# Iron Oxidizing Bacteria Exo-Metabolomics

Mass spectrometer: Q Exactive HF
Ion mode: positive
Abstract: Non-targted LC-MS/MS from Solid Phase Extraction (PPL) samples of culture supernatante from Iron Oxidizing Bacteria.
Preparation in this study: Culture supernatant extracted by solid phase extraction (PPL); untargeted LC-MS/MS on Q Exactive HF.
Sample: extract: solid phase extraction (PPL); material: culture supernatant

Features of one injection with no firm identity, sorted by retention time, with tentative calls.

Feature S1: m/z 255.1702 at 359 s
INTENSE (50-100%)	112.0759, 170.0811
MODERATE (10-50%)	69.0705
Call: Best ion formula, uncertain: C13H23N2O3+. Estimated probability 0.65.
Candidates for C13H22N2O3 [M+H]+, with the chance of each: O=C(COC(=O)N1CCCCC1)N1CCCCC1 (in silico) (16%) | not listed (84%)
Peak formulas, by exact mass: 170.0811 = C8H12NO3+ (loss of C5H11N) | 112.0759 = C6H10NO+ (loss of C7H13NO2) | 69.0705 = C5H9+ (loss of C8H14N2O3)

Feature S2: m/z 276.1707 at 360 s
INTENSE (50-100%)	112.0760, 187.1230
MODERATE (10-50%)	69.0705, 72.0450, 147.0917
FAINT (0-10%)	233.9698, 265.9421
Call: Fragments with one fitting formula: 147.0917 C9H11N2+, 112.0760 C6H10NO+, 72.0450 C3H6NO+, 69.0705 C5H9+.

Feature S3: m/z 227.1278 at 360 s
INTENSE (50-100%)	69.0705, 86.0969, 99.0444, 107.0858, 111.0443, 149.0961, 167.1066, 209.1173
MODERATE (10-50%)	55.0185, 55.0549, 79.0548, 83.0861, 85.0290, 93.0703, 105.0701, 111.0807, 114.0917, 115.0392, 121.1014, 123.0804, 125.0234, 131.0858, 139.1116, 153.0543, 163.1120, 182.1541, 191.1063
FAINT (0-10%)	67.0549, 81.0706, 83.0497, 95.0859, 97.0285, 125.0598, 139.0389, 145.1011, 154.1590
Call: Mass differences fit H2O to 209.1173, 2 H2O to 191.1063, C2H4O2 to 167.1066, CH2O2 + H2O to 163.1120. Fragments with one fitting formula: 163.1120 C11H15O+, 149.0961 C10H13O+, 125.0598 C7H9O2+, 125.0234 C6H5O3+, 123.0804 C8H11O+, 121.1014 C9H13+, 115.0392 C5H7O3+, 111.0807 C7H11O+, 111.0443 C6H7O2+, 107.0858 C8H11+, 105.0701 C8H9+, 99.0444 C5H7O2+, 97.0285 C5H5O2+, 95.0859 C7H11+, 93.0703 C7H9+, 86.0969 C5H12N+, 85.0290 C4H5O2+, 83.0861 C6H11+, 83.0497 C5H7O+, 81.0706 C6H9+, 79.0548 C6H7+, 69.0705 C5H9+, 67.0549 C5H7+, 55.0549 C4H7+, 55.0185 C3H3O+. Commonly read as 86.0969 (leucine or isoleucine immonium), though other structures fit.

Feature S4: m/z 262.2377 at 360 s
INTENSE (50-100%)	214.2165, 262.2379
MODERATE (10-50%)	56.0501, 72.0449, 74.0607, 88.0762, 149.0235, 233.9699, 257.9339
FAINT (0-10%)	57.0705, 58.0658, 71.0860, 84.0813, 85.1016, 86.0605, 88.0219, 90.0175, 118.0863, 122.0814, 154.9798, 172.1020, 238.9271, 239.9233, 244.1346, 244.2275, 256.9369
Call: Likely formula C14H31NO3 ([M+H]+, ion C14H32NO3+). Estimated probability 0.79.
Peak formulas, by exact mass: 262.2379 = precursor | 244.2275 = C14H30NO2+ (loss of H2O) | 214.2165 = C13H28NO+ (loss of CH4O2) | 122.0814 = C4H12NO3+ (loss of C10H20) | 118.0863 = C5H12NO2+ (loss of C9H20O) | 88.0762 = C4H10NO+ (loss of C10H22O2) | 85.1016 = C6H13+ (loss of C8H19NO3) | 84.0813 = C5H10N+ (loss of C9H22O3) | 74.0607 = C3H8NO+ (loss of C11H24O2) | 72.0449 = C3H6NO+ (loss of C11H26O2) | 71.0860 = C5H11+ (loss of C9H21NO3) | 58.0658 = C3H8N+ | 57.0705 = C4H9+ | 56.0501 = C3H6N+

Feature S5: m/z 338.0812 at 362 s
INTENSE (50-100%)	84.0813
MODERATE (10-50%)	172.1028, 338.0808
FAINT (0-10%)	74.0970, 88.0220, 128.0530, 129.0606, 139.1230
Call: Fragments with one fitting formula: 84.0813 C5H10N+. Commonly read as 84.0813 (lysine or pipecolate immonium), though other structures fit.

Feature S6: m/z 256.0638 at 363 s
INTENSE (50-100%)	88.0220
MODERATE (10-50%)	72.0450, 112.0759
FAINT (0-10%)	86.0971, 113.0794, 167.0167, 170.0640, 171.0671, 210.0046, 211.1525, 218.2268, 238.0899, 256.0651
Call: Candidate ion formulas, none certain: C11H14NO4S+, score 0.84. If right, neutral C11H13NO4S, [M+H]+. If C11H14NO4S+: fragments: 170.0640 C8H12NOS+, 167.0167 C8H7O2S+, 112.0759 C6H10NO+, 88.0220 C3H6NS+, 72.0450 C3H6NO+.

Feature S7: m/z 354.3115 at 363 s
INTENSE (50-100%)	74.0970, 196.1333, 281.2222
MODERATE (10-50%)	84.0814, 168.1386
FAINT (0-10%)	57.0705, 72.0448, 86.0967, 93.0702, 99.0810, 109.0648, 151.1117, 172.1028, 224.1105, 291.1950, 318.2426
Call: Fragments with one fitting formula: 168.1386 C10H18NO+, 86.0967 C5H12N+, 84.0814 C5H10N+, 74.0970 C4H12N+, 72.0448 C3H6NO+, 57.0705 C4H9+. Commonly read as 84.0814 (lysine or pipecolate immonium), though other structures fit.

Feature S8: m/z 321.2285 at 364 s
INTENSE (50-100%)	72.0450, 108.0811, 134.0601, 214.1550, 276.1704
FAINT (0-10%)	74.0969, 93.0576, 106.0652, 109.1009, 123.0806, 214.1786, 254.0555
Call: Mass differences fit C2H7N to 276.1704. Fragments with one fitting formula: 134.0601 C8H8NO+, 108.0811 C7H10N+, 106.0652 C7H8N+, 74.0969 C4H12N+, 72.0450 C3H6NO+.

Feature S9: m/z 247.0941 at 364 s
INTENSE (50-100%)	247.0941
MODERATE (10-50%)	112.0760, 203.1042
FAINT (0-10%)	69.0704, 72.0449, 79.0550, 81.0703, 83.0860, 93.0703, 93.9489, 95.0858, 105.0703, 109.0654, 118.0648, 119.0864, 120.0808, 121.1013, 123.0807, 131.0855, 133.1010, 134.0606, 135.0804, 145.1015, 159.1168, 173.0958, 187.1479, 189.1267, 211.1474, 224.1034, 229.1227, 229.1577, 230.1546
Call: Mass differences fit CO2 to 203.1042. Fragments with one fitting formula: 145.1015 C11H13+, 131.0855 C10H11+, 112.0760 C6H10NO+, 81.0703 C6H9+, 69.0704 C5H9+.

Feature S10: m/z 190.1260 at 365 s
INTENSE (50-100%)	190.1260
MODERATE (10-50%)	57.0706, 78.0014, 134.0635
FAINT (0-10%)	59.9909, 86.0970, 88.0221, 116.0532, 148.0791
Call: Likely formula C9H19NOS ([M+H]+, ion C9H20NOS+). Estimated probability 0.86.
Peak formulas, by exact mass: 190.1260 = precursor | 148.0791 = C6H14NOS+ (loss of C3H6) | 134.0635 = C5H12NOS+ (loss of C4H8) | 88.0221 = C3H6NS+ (loss of C6H14O) | 86.0970 = C5H12N+ (loss of C4H8OS) | 78.0014 = CH4NOS+ (loss of C8H16) | 57.0706 = C4H9+ (loss of C5H11NOS)

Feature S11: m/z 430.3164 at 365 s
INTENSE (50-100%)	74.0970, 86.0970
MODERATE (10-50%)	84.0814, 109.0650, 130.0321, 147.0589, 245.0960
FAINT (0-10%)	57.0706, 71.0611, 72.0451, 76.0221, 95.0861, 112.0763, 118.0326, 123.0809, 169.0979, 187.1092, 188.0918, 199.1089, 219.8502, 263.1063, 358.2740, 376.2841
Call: Best ion formula, uncertain: C23H44NO6+. Estimated probability 0.54.
Peak formulas, by exact mass: 123.0809 = C8H11O+ | 112.0763 = C6H10NO+ | 109.0650 = C7H9O+ | 86.0970 = C5H12N+ | 84.0814 = C5H10N+ | 74.0970 = C4H12N+ | 72.0451 = C3H6NO+ | 57.0706 = C4H9+

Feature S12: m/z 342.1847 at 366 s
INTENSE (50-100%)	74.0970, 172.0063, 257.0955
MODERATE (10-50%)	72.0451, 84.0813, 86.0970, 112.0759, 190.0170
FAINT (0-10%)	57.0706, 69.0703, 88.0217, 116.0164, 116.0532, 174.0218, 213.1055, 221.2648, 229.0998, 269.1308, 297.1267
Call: Best ion formula, uncertain: C16H28N3O3S+. Estimated probability 0.61.
Peak formulas, by exact mass: 297.1267 = C14H21N2O3S+ (loss of C2H7N) | 257.0955 = C11H17N2O3S+ (loss of C5H11N) | 213.1055 = C10H17N2OS+ (loss of C6H11NO2) | 172.0063 = C6H6NO3S+ (loss of C10H22N2) | 116.0532 = C5H10NS+ | 116.0164 = C4H6NOS+ | 112.0759 = C6H10NO+ | 88.0217 = C3H6NS+ | 86.0970 = C5H12N+ | 84.0813 = C5H10N+ | 74.0970 = C4H12N+ | 72.0451 = C3H6NO+ | 57.0706 = C4H9+

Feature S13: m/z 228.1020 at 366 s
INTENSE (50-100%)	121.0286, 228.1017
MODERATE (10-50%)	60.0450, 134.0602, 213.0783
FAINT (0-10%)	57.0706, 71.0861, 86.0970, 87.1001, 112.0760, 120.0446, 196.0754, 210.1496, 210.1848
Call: Likely formula C14H13NO2 ([M+H]+, ion C14H14NO2+). Estimated probability 0.84.
Peak formulas, by exact mass: 228.1017 = precursor | 213.0783 = C13H11NO2+• | 196.0754 = C13H10NO+ (loss of CH4O) | 134.0602 = C8H8NO+ (loss of C6H6O) | 121.0286 = C7H5O2+ (loss of C7H9N) | 120.0446 = C7H6NO+ (loss of C7H8O) | 60.0450 = C2H6NO+ (loss of C12H8O) | 57.0706 = C4H9+ (loss of C10H5NO2)

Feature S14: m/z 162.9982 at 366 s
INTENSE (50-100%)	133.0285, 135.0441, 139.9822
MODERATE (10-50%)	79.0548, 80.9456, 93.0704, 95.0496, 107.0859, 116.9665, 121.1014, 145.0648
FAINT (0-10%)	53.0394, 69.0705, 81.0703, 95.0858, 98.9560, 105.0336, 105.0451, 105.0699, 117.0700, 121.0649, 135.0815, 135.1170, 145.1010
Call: Reads as inorganic or metal-containing ion. This scan alone may not settle the call. Estimated probability 0.78.

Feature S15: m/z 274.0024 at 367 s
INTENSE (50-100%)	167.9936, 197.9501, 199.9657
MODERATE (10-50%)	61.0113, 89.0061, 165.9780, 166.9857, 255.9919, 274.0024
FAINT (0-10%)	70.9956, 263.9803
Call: Tentatively 3-(1,3-benzothiazol-2-yldisulfanyl)propane-1,2-diol, OCC(O)CSSc1nc2ccccc2s1 or a related isomer (C10H11NO2S3, [M+H]+). Class: Benzothiazoles. Estimated probability 0.50.
Peak formulas, by exact mass: 274.0024 = precursor | 255.9919 = C10H10NOS3+ (loss of H2O) | 199.9657 = C7H6NS3+ (loss of C3H6O2) | 197.9501 = C7H4NS3+ (loss of C3H8O2) | 167.9936 = C7H6NS2+ (loss of C3H6O2S) | 166.9857 = C7H5NS2+• | 165.9780 = C7H4NS2+ (loss of C3H8O2S) | 89.0061 = C3H5OS+ (loss of C7H7NOS2) | 70.9956 = C3H3S+ | 61.0113 = C2H5S+

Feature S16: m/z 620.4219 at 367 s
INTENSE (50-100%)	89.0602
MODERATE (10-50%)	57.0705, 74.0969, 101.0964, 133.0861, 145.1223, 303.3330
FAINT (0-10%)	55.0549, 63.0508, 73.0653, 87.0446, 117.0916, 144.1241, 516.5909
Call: Tentatively CCCCOCCOCCOCCOCCOCCOCCOCCOCCOCCOCCOCCOCCO (C28H58O13, [M+NH4]+). Class: Organooxygen compounds. Estimated probability 0.51.
Candidates for C28H58O13 [M+NH4]+, with the chance of each: CCCCOCCOCCOCCOCCOCCOCCOCCOCCOCCOCCOCCOCCO (51%) | CCC(C)OCCOCCOCCOCCOCCOCCOCCOCCOCCOCCOCCOCCO (4%) | not listed (45%)
Peak formulas, by exact mass: 145.1223 = C8H17O2+ | 133.0861 = C6H13O3+ | 117.0916 = C6H13O2+ | 101.0964 = C6H13O+ | 89.0602 = C4H9O2+ | 87.0446 = C4H7O2+ | 73.0653 = C4H9O+ | 57.0705 = C4H9+ | 55.0549 = C4H7+
